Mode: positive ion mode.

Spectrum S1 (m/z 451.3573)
[187.0756, 100] C12H11O2+
[451.3571, 50] C31H47O2+ precursor
[57.0708, 24] C4H9+
[71.0863, 19] C5H11+
[171.0806, 18] C12H11O+
[185.0961, 17] C13H13O+
[199.0760, 14] C13H11O2+
[105.0340, 14] C7H5O+
[159.0811, 12] C11H11O+
[227.1075, 12] C15H15O2+
[197.0964, 11] C14H13O+
[213.0913, 11] C14H13O2+
[211.1119, 9] C15H15O+
[81.0708, 9] C6H9+
[85.1018, 8] C6H13+
[131.0860, 8] C10H11+
[157.0651, 8] C11H9O+
[95.0862, 8] C7H11+
[241.1230, 7] C16H17O2+
[209.0967, 7] C15H13O+
[129.0700, 7] C10H9+
[225.1284, 6] C16H17O+
[133.0284, 6] C8H5O2+
[109.1014, 6] C8H13+
[141.0699, 5] C11H9+
[223.1119, 5] C16H15O+
[69.0706, 5] C5H9+
[433.3466, 5] C31H45O+
ID: [M+H]+ of C31H46O2; a weak lead is Phylloquinone, CC(=CCC1=C(C)C(=O)c2ccccc2C1=O)CCCC(C)CCCC(C)CCCC(C)C or something close to it. Class: Prenol lipids. Energy setting: 27.5.
Candidates for C31H46O2 [M+H]+, with the chance of each: Phylloquinone, CC(=CCC1=C(C)C(=O)c2ccccc2C1=O)CCCC(C)CCCC(C)CCCC(C)C 0.56; CC(=CCC1=C(C)C(=O)c2ccccc2C1=O)CCCC(C)CCC(C)CCCCC(C)C 0.13; Cc1c2c(c3ccccc3c1O)OC(C)(CCCC(C)CCCC(C)CCCC(C)C)C=C2 0.06; none of these 0.25

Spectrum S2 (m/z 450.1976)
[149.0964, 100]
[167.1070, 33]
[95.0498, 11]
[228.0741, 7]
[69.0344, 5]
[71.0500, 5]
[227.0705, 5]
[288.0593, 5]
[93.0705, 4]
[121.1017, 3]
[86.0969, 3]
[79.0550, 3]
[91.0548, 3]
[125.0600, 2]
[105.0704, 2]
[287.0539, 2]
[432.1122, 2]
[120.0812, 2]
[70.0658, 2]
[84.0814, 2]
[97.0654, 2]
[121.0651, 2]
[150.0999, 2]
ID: Low-mass fragments fit 167.1070 C10H15O2+, 149.0964 C10H13O+, 95.0498 C6H7O+. No confident formula. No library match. Energy setting: 27.5.

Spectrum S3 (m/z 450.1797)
[99.0446, 100] C5H7O2+
[288.1267, 50] C13H22NO4S+
[85.0291, 43] C4H5O2+
[71.0500, 37] C4H7O+
[149.0963, 23] C10H13O+
[167.1069, 19] C10H15O2+
[97.0290, 15] C5H5O2+
[69.0343, 14] C4H5O+
[122.0274, 12] C3H8NO2S+
[127.0393, 11] C6H7O3+
[145.0497, 11] C6H9O4+
[149.0602, 8] C9H9O2+
[450.1751, 8] C19H32NO9S+ precursor
[107.0861, 8] C8H11+
[195.0650, 7] C10H11O4+
[81.0344, 7] C5H5O+
[220.0643, 6] C8H14NO4S+
[153.0547, 5] C8H9O3+
[61.0294, 5] C2H5O2+
[93.0706, 5] C7H9+
[167.0707, 5] C9H11O3+
[70.0657, 5] C4H8N+
[131.0855, 5] C10H11+
[69.0708, 4] C5H9+
[109.0290, 4] C6H5O2+
[121.1014, 4] C9H13+
[76.0223, 4]
[84.0814, 4]
ID: Best ion formula, uncertain: C19H32NO9S+. Energy setting: 27.5.

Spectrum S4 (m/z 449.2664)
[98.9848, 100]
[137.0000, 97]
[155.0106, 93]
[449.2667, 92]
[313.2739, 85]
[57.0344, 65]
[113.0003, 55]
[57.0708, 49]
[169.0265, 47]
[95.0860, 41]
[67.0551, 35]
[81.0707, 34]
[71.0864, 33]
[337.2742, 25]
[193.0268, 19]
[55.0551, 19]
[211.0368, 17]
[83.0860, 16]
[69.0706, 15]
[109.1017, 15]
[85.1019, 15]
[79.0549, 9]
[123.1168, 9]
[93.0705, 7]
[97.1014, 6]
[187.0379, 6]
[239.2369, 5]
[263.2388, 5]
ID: Low-mass fragments fit 123.1168 C9H15+, 109.1017 C8H13+, 97.1014 C7H13+, 95.0860 C7H11+, 93.0705 C7H9+, 85.1019 C6H13+, 83.0860 C6H11+, 79.0549 C6H7+. Ranked ion formulas (unconfirmed): C22H42O7P+, score 0.39. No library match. Energy setting: 27.5.

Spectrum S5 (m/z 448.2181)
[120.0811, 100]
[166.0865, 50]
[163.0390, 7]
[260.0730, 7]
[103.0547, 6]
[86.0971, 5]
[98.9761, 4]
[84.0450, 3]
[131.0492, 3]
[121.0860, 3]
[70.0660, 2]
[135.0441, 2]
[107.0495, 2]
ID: Ranked ion formulas (unconfirmed): C20H34NO10+, score 0.87. The first would be C20H30O10 as [M+NH4]+. If C20H34NO10+: peaks explained: 166.0865 C9H12NO2+, 163.0390 C9H7O3+, 103.0547 C8H7+. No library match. Energy setting: 27.5.

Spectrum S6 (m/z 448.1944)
[448.1941, 100] C19H26N7O6+ precursor
[259.1191, 81] C13H15N4O2+
[302.1247, 34] C14H16N5O3+
[132.0445, 25] C8H6NO+
[120.0447, 15] C7H6NO+
[406.1726, 14] C18H24N5O6+
[202.0978, 14] C11H12N3O+
[126.0664, 10] C5H8N3O+
[301.1406, 10]
[230.0924, 10] C12H12N3O2+
[134.0601, 9] C8H8NO+
[151.0615, 9] C6H7N4O+
[111.0557, 7] C5H7N2O+
[70.0660, 7] C4H8N+
[284.1143, 6]
[86.0972, 6] C5H12N+
[257.1035, 5] C13H13N4O2+
[72.0815, 4] C4H10N+
[216.1127, 4] C12H14N3O+
[242.0929, 4] C13H12N3O2+
[232.1082, 4] C12H14N3O2+
[56.0503, 4] C3H6N+
[277.1291, 3]
[104.0528, 3]
[84.0812, 2]
[105.0338, 2]
[168.0877, 2]
[137.0468, 2]
ID: [M+H]+ of C19H25N7O6; a weak lead is NC1=NC2NCC(CNc3ccc(C(=O)NC(CCC(=O)O)C(=O)O)cc3)NC2C(=O)N1 or something close to it. Class: Carboxylic acids and derivatives. Energy setting: 27.5.
Candidates for C19H25N7O6 [M+H]+, with the chance of each: NC1=NC2NCC(CNc3ccc(C(=O)NC(CCC(=O)O)C(=O)O)cc3)NC2C(=O)N1 0.37; none of these 0.63

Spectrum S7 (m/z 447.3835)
[69.0707, 100] C5H9+
[165.0912, 95] C10H13O2+
[447.3839, 83] C29H51O3+ precursor
[57.0707, 75] C4H9+
[97.1018, 64] C7H13+
[71.0864, 58] C5H11+
[83.0863, 58] C6H11+
[55.0551, 50] C4H7+
[111.1172, 44] C8H15+
[429.3732, 40] C29H49O2+
[181.0859, 38] C10H13O3+
[85.1018, 32] C6H13+
[135.0807, 28] C9H11O+
[139.0757, 27] C8H11O2+
[153.0910, 24] C9H13O2+
[81.0706, 22] C6H9+
[151.0754, 20] C9H11O2+
[107.0858, 18] C8H11+
[95.0860, 15] C7H11+
[125.1324, 15] C9H17+
[109.1015, 14] C8H13+
[177.0913, 14] C11H13O2+
[149.0233, 14]
[137.0965, 13] C9H13O+
[93.0702, 12] C7H9+
[205.1226, 12] C13H17O2+
[67.0551, 12] C5H7+
[191.1070, 10] C12H15O2+
ID: C29H51O3+; most likely C29H50O3 as [M+H]+. No structure assigned. Class: Prenol lipids. Energy setting: 27.5.
Candidates for C29H50O3 [M+H]+, with the chance of each: Tocopherylquinone, CC1=C(C)C(=O)C(CCC(C)(O)CCCC(C)CCCC(C)CCCC(C)C)=C(C)C1=O 0.30; Cc1c(O)c(C)c2c(c1CO)OC(C)(CCCC(C)CCCC(C)CCCC(C)C)CC2 0.16; CC1=C(C)C2(O)OC(C)(CCCC(C)CCCC(C)CCCC(C)C)CCC2=C(C)C1=O 0.10; CC1=C(C)C2=C(CCC(C)(CCCC(C)CCCC(C)CCCC(C)C)O2)C(C)(O)C1=O 0.07; Cc1c(C)c2c(c(C)c1OO)CCC(C)(CCCC(C)CCCC(C)CCCC(C)C)O2 0.06; none of these 0.31

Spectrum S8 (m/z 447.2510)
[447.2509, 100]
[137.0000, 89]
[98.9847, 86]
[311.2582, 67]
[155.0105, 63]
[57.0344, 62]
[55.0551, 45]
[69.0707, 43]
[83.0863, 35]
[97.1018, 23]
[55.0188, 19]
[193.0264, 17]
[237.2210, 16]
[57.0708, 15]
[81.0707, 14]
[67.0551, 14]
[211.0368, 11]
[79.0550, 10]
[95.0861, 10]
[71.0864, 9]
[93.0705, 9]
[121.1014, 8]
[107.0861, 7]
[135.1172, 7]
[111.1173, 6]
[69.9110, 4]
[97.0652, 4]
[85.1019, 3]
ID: Low-mass fragments fit 135.1172 C10H15+, 121.1014 C9H13+, 111.1173 C8H15+, 107.0861 C8H11+, 97.1018 C7H13+, 95.0861 C7H11+, 93.0705 C7H9+. Ranked ion formulas (unconfirmed): C22H40O7P+, score 0.31. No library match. Energy setting: 27.5.

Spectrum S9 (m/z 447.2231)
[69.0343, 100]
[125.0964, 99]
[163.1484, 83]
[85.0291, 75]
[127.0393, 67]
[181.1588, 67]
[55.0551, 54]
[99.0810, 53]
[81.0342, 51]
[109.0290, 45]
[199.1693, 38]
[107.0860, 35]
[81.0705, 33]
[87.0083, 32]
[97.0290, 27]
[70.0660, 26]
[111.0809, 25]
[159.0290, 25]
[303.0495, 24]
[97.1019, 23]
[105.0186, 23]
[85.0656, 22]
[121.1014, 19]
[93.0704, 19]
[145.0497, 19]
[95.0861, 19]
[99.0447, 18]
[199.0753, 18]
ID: Low-mass fragments fit 163.1484 C12H19+, 159.0290 C6H7O5+, 145.0497 C6H9O4+, 127.0393 C6H7O3+, 125.0964 C8H13O+, 121.1014 C9H13+, 111.0809 C7H11O+, 109.0290 C6H5O2+, 107.0860 C8H11+, 105.0186 C3H5O4+, 99.0810 C6H11O+, 99.0447 C5H7O2+, 97.1019 C7H13+, 97.0290 C5H5O2+, 95.0861 C7H11+, 93.0704 C7H9+, 87.0083 C3H3O3+, 81.0705 C6H9+. No confident formula. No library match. Energy setting: 27.5.

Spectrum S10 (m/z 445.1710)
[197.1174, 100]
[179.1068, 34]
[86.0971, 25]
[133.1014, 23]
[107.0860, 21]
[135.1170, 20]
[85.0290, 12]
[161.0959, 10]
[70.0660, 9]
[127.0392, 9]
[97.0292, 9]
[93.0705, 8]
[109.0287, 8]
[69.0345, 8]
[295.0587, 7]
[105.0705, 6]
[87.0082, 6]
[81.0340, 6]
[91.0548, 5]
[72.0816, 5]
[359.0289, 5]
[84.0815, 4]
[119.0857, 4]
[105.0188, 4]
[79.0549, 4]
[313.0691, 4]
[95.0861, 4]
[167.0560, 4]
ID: Low-mass fragments fit 161.0959 C11H13O+, 135.1170 C10H15+, 133.1014 C10H13+, 127.0392 C6H7O3+, 109.0287 C6H5O2+, 107.0860 C8H11+, 105.0705 C8H9+, 93.0705 C7H9+, 91.0548 C7H7+, 87.0082 C3H3O3+, 85.0290 C4H5O2+, 81.0340 C5H5O+. No confident formula. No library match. Energy setting: 27.5.

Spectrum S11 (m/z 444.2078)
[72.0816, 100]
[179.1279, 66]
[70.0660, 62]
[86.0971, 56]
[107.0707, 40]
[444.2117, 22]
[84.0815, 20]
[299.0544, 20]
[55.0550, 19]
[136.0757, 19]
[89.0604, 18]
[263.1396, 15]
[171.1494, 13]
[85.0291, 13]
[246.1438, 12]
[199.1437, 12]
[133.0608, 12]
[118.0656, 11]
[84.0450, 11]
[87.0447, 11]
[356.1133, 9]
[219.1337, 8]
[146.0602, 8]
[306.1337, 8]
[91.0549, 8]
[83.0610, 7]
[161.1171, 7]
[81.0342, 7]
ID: Low-mass fragments fit 171.1494 C9H19N2O+, 161.1171 C8H17O3+, 136.0757 C8H10NO+, 118.0656 C8H8N+, 107.0707 C4H11O3+, 91.0549 C7H7+, 89.0604 C4H9O2+, 87.0447 C4H7O2+, 85.0291 C4H5O2+, 84.0450 C4H6NO+, 83.0610 C4H7N2+. Possible markers: 136.0757 (tyrosine immonium), 89.0604 (polyethylene glycol unit). No confident formula. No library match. Energy setting: 27.5.

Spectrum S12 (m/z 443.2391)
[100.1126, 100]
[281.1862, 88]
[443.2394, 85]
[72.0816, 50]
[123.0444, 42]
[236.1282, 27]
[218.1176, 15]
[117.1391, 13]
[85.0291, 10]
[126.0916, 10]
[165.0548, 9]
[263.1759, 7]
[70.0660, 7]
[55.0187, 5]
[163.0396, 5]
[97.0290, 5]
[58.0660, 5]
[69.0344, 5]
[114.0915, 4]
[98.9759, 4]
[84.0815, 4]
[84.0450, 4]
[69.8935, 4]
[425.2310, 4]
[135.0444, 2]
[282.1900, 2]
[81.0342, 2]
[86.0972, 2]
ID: Precursor loses C6H10O5 to 281.1862. Low-mass fragments fit 126.0916 C7H12NO+, 123.0444 C7H7O2+, 117.1391 C6H17N2+, 100.1126 C6H14N+. No confident formula. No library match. Energy setting: 27.5.

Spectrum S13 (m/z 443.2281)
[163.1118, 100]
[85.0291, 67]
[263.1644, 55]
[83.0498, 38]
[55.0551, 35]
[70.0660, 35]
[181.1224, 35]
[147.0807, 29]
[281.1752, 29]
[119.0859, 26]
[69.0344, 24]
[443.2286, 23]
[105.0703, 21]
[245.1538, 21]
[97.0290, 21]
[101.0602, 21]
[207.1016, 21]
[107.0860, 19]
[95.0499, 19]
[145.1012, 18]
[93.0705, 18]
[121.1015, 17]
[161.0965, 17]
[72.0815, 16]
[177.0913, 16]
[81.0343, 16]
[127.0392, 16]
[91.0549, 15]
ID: Precursor loses C6H10O5 to 281.1752, C6H12O6 to 263.1644. Low-mass fragments fit 163.1118 C11H15O+, 145.1012 C11H13+, 127.0392 C6H7O3+, 121.1015 C9H13+, 119.0859 C9H11+, 107.0860 C8H11+, 105.0703 C8H9+, 101.0602 C5H9O2+, 97.0290 C5H5O2+, 95.0499 C6H7O+, 93.0705 C7H9+, 91.0549 C7H7+, 85.0291 C4H5O2+. No confident formula. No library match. Energy setting: 27.5.

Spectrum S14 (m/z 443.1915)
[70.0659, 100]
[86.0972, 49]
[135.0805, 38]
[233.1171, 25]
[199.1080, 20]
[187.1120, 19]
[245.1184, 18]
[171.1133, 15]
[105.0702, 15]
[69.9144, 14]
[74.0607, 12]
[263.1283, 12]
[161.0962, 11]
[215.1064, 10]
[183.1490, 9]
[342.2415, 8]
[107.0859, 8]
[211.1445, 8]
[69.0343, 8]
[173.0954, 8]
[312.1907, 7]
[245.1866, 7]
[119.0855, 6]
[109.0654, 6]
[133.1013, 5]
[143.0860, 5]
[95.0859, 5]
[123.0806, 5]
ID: Precursor loses C6H12O6 to 263.1283. Low-mass fragments fit 171.1133 C8H15N2O2+, 143.0860 C11H11+, 135.0805 C9H11O+, 133.1013 C10H13+, 123.0806 C8H11O+, 119.0855 C9H11+, 109.0654 C7H9O+, 107.0859 C8H11+, 105.0702 C8H9+, 95.0859 C7H11+. No confident formula. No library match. Energy setting: 27.5.

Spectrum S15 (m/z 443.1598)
[122.0716, 100] C6H8N3+
[123.0794, 98] C6H9N3+•
[443.1598, 83] C18H27N4O7S+ precursor
[281.1069, 64] C12H17N4O2S+
[81.0454, 21] C4H5N2+
[82.0533, 8]
[100.1126, 6] C6H14N+
[70.0660, 5] C4H8N+
[54.0347, 4]
[72.0817, 4]
[281.1865, 3]
[55.0425, 3]
[85.0290, 3]
[165.0773, 3]
[69.0342, 3]
[160.0432, 2]
[163.0391, 2]
[97.0289, 2]
ID: Best ion formula, uncertain: C18H27N4O7S+. Energy setting: 27.5.
Candidates for C18H26N4O7S [M+H]+, with the chance of each: Cc1ncc(Cn2c(C)c(CCOC3OC(CO)C(O)C(O)C3O)sc2=O)c(N)n1 (in silico) 0.17; none of these 0.83

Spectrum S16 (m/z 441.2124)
[137.0962, 100] C9H13O+
[193.1589, 80] C13H21O+
[69.0343, 16] C4H5O+
[81.0342, 11] C5H5O+
[175.1483, 11] C13H19+
[109.0288, 10] C6H5O2+
[109.1016, 10] C8H13+
[135.1170, 8] C10H15+
[127.0392, 8] C6H7O3+
[107.0860, 8] C8H11+
[441.2132, 8] C22H33O9+ precursor
[95.0861, 7] C7H11+
[119.0858, 7] C9H11+
[133.1014, 6] C10H13+
[67.0551, 6] C5H7+
[81.0705, 6] C6H9+
[85.0291, 6] C4H5O2+
[93.0705, 6] C7H9+
[231.0502, 5] C9H11O7+
[111.0809, 5] C7H11O+
[97.0289, 5] C5H5O2+
[109.0653, 5] C7H9O+
[69.0707, 4] C5H9+
[105.0702, 4]
[123.0808, 4]
[87.0086, 3]
[121.1018, 3]
[99.0445, 3]
ID: C22H33O9+; most likely C22H32O9 as [M+H]+. No structure assigned. Energy setting: 27.5.

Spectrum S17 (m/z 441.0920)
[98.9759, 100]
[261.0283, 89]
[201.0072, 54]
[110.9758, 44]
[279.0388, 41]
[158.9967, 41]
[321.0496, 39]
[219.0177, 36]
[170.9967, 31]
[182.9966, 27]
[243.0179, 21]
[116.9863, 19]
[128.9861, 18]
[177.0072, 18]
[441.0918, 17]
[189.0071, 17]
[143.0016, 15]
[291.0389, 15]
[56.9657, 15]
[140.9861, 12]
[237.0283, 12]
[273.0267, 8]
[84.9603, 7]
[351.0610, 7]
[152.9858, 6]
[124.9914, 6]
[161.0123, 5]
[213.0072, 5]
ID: Likely metal adduct ion. Energy setting: 27.5.

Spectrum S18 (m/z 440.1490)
[422.1384, 100] C19H24N3O6S+
[241.0973, 43] C14H13N2O2+
[301.1183, 40] C16H17N2O4+
[259.1077, 33] C14H15N2O3+
[404.1275, 30] C19H22N3O5S+
[317.1373, 28] C16H19N3O4+•
[243.1135, 22] C14H15N2O2+
[213.1021, 15] C13H13N2O+
[285.1232, 14] C16H17N2O3+
[258.1243, 12] C14H16N3O2+
[362.1170, 12] C17H20N3O4S+
[423.1216, 11] C19H23N2O7S+
[146.0271, 11] C5H8NO2S+
[70.0660, 10] C4H8N+
[76.0223, 10] C2H6NS+
[405.1115, 10] C19H21N2O6S+
[283.1080, 10] C16H15N2O3+
[235.1075, 10] C12H15N2O3+
[100.0221, 9] C4H6NS+
[192.1467, 8]
[319.1296, 7] C16H19N2O5+
[242.0813, 7]
[303.1342, 7] C16H19N2O4+
[255.1131, 7] C15H15N2O2+
[217.0975, 7] C12H13N2O2+
[58.9959, 6] C2H3S+
[363.1003, 6]
[240.0884, 6]
ID: C19H26N3O7S+; most likely C19H25N3O7S as [M+H]+. No structure assigned. Energy setting: 27.5.

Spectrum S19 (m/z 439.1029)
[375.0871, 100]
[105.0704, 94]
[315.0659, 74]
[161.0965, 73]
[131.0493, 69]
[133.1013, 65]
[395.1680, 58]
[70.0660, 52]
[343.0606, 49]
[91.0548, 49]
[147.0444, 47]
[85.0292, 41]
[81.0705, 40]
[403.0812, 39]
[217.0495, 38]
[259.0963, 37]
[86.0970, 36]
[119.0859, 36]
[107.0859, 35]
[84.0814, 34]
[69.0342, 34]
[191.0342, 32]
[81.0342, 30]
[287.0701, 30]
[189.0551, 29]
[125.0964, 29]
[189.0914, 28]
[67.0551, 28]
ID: Precursor loses 2 H2O to 403.0812, CH2O2 + H2O to 375.0871. Low-mass fragments fit 133.1013 C10H13+, 125.0964 C8H13O+, 119.0859 C9H11+, 107.0859 C8H11+, 105.0704 C8H9+, 91.0548 C7H7+, 86.0970 C5H12N+, 84.0814 C5H10N+, 81.0705 C6H9+. Possible markers: 91.0548 (benzyl or tropylium), 86.0970 (leucine or isoleucine immonium), 84.0814 (lysine or pipecolate immonium). No confident formula. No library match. Energy setting: 27.5.

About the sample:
Species named by the depositors: Ficus carica
MS platform: Q Exactive
Title: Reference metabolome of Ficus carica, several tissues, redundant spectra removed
